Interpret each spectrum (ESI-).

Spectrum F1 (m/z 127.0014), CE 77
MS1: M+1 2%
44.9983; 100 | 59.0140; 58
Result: Likely salt cluster ion: C3H4O4Na-. Confidence 0.97. Eluted at 9.8 min.

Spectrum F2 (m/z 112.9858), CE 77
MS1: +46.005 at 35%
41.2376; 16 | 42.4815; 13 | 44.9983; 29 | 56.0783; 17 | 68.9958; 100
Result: C2F3O2-; most likely C2HF3O2 as [M-H]-. No structure assigned. Likely class: Carboxylic acids and derivatives. Confidence 0.93. Eluted at 9.8 min.
Peaks: 68.9958: CF3- (loss of CO2)
Structure candidates for C2HF3O2 [M-H]-, most likely first: Trifluoroacetic acid, O=C(O)C(F)(F)F, p=0.49; 2,2-difluoro-2-hydroxyacetyl fluoride, O=C(F)C(O)(F)F, p=0.10; 3,3,4-trifluorodioxetane, FC1OOC1(F)F, p=0.05; not listed, p=0.36

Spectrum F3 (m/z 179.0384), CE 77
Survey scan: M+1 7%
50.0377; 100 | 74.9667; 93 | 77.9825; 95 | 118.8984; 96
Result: Likely inorganic or metal-containing ion. Confidence 0.65. Eluted at 9.8 min.

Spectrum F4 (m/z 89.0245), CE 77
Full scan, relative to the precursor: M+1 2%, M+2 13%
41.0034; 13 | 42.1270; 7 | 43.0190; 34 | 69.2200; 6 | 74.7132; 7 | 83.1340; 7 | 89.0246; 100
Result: Composition C3H5O3-; not identified further. Confidence 1.00. Eluted at 9.8 min.
Peaks: 41.0034: C2HO- (loss of CH4O2); 43.0190: C2H3O- (loss of CH2O2); 89.0246: precursor

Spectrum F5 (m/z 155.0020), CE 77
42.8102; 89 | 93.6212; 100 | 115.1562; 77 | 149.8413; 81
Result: Ion formula probably C3H7O5S-. This scan alone may not settle the call. Some main peaks are unassigned, so the spectrum may be mixed. Eluted at 9.8 min.

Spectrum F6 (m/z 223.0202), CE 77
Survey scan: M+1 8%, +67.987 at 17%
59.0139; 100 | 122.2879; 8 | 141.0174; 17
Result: Likely salt cluster ion: C6H9O6Na2-. Confidence 0.97. Eluted at 9.8 min.

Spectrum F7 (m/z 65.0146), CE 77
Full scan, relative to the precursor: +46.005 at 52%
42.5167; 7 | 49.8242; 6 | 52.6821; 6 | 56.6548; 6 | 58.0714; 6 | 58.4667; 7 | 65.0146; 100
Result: Composition C3HN2-; not identified further. This scan alone may not settle the call. Eluted at 9.8 min.

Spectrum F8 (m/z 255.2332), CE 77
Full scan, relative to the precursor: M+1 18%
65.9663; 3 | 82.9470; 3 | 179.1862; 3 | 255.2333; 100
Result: Ion formula probably C16H31O2-. Eluted at 9.8 min.

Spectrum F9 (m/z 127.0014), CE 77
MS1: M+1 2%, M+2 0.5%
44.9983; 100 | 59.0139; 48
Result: Likely salt cluster ion: C3H4O4Na-. Confidence 0.97. Eluted at 9.8 min.

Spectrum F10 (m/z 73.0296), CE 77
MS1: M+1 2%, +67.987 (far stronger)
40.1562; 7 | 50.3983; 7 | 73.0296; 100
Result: Ion formula probably C3H5O2-. This scan alone may not settle the call. Eluted at 9.8 min.

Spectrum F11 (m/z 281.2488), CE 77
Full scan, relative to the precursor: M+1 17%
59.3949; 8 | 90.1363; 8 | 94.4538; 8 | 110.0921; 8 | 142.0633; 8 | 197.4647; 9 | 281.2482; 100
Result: Composition C18H33O2-; not identified further. This scan alone may not settle the call. Eluted at 9.8 min.

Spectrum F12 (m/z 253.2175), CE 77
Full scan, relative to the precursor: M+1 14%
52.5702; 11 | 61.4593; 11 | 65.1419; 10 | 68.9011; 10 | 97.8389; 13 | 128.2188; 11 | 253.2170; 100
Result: Composition C16H29O2-; not identified further. This scan alone may not settle the call. Eluted at 9.8 min.

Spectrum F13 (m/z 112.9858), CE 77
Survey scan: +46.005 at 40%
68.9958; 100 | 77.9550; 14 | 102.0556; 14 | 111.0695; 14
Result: [M-H]- of C2HF3O2; best candidate, uncertain: Trifluoroacetic acid, O=C(O)C(F)(F)F. Likely class: Carboxylic acids and derivatives. Confidence 0.54. Eluted at 9.8 min.
Peaks: 68.9958: CF3- (loss of CO2)
Structure candidates for C2HF3O2 [M-H]-, most likely first: Trifluoroacetic acid, O=C(O)C(F)(F)F, p=0.54; 2,2-difluoro-2-hydroxyacetyl fluoride, O=C(F)C(O)(F)F, p=0.12; 3,3,4-trifluorodioxetane, FC1OOC1(F)F, p=0.05; not listed, p=0.29

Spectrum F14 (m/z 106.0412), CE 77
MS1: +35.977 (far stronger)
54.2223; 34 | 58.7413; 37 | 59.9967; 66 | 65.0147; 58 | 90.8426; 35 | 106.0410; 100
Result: Composition C5H4N3-; not identified further. This scan alone may not settle the call. Some main peaks are unassigned, so the spectrum may be mixed. Eluted at 9.8 min.

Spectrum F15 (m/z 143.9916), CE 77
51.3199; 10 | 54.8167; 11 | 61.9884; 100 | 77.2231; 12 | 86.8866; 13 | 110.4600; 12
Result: Likely salt cluster ion: C2H3NO5Na-. This scan alone may not settle the call. Confidence 0.95. Eluted at 9.8 min.

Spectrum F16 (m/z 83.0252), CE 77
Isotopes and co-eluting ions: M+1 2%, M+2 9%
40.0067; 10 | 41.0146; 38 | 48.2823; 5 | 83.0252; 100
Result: C3H3N2O-; most likely C3H4N2O as [M-H]-. No structure assigned. Confidence 0.98. Eluted at 9.8 min.
Structure candidates for C3H4N2O [M-H]-, most likely first: N-cyanoacetamide, CC(=O)NC#N, p=0.45; not listed, p=0.55

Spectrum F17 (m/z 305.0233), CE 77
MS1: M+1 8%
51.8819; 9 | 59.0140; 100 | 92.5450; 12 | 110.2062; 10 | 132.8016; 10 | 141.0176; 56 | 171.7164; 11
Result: Likely salt cluster ion: C8H12O8Na3-. Confidence 0.97. Eluted at 9.8 min.

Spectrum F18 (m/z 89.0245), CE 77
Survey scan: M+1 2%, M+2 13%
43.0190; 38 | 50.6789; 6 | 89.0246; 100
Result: Composition C3H5O3-; not identified further. This scan alone may not settle the call. Confidence 0.98. Eluted at 9.8 min.
Peaks: 43.0190: C2H3O- (loss of CH2O2); 89.0246: precursor

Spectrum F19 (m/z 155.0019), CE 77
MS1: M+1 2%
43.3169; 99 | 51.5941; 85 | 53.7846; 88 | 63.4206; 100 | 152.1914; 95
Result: Ion formula probably C3H7O5S-. This scan alone may not settle the call. Some main peaks are unassigned, so the spectrum may be mixed. Eluted at 9.8 min.

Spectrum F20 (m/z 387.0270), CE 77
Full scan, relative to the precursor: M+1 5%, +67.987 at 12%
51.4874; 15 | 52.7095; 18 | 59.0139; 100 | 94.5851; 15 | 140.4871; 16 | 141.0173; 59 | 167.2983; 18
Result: Likely salt cluster ion: C10H15O10Na4-. Confidence 0.95. Eluted at 9.9 min.

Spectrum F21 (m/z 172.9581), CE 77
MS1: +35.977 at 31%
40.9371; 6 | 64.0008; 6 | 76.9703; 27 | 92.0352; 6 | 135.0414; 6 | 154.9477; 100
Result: Composition C2H5O5S2-; not identified further. This scan alone may not settle the call. Confidence 0.93. Eluted at 9.9 min.
Peaks: 76.9703: CHO2S- (loss of CH4O3S); 154.9477: C2H3O4S2- (loss of H2O)

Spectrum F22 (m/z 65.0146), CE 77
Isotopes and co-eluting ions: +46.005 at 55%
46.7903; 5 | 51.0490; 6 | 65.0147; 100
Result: Composition C3HN2-; not identified further. This scan alone may not settle the call. Eluted at 9.9 min.

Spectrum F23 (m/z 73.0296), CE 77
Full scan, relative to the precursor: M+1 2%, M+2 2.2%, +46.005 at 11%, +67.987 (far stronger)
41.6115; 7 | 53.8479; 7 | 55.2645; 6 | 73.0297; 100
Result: Composition C3H5O2-; not identified further. This scan alone may not settle the call. Eluted at 9.9 min.

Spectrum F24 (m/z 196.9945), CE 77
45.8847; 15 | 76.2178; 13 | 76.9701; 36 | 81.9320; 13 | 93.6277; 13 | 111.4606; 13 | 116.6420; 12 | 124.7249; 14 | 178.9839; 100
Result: Ion formula probably C5H9O4S2-. Confidence 0.51. Eluted at 9.9 min.
Peaks: 76.9701: CHO2S-; 178.9839: C5H7O3S2- (loss of H2O)

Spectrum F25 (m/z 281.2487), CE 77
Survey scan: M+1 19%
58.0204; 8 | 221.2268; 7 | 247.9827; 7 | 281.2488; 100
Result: Composition C18H33O2-; not identified further. Eluted at 9.9 min.

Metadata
Sample origin: Escherichia coli
Mass spectrometer: Thermo Orbitrap Exploris 240
Strain: clinical isolate
Time: 0 h
Dose: 4x MIC
Material: bacterial cell pellet
Title: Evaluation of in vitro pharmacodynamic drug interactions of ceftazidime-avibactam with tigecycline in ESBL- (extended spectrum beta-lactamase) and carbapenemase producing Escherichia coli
